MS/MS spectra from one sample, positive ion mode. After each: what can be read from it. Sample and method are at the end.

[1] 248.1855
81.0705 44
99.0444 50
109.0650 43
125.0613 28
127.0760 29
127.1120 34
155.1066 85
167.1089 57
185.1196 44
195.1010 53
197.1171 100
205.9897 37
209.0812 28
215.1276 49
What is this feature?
Assigned ions: 155.1066 C9H15O2+, 99.0444 C5H7O2+. Ion C12H26NO4+, likely [M+NH4]+ of C12H22O4; structure open. Much of the strong signal is not assigned to this ion. RT = 0.9 min

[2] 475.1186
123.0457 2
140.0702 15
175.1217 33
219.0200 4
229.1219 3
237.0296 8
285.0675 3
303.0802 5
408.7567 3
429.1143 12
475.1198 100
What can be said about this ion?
Mass differences fit CH2O2 to 429.1143. Ion formula probably C21H24NaO11+. This ion alone may not settle the call. RT = 0.9 min

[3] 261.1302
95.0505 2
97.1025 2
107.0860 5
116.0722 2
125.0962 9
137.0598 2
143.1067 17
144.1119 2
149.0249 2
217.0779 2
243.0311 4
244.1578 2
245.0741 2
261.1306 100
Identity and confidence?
[M+Na]+ of C10H22O6, probably pentaethylene glycol, OCCOCCOCCOCCOCCO. This ion alone may not settle the call. RT = 0.9 min

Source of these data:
Source given for the study: drinking fountain
Instrument: Q Exactive
Preparation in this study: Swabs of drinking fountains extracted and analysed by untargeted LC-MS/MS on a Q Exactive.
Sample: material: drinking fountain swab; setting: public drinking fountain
Data set: Wide MS Course Human Habitat Group 5
Keywords: Metabolomics, Meta-metabolimcs
Accession: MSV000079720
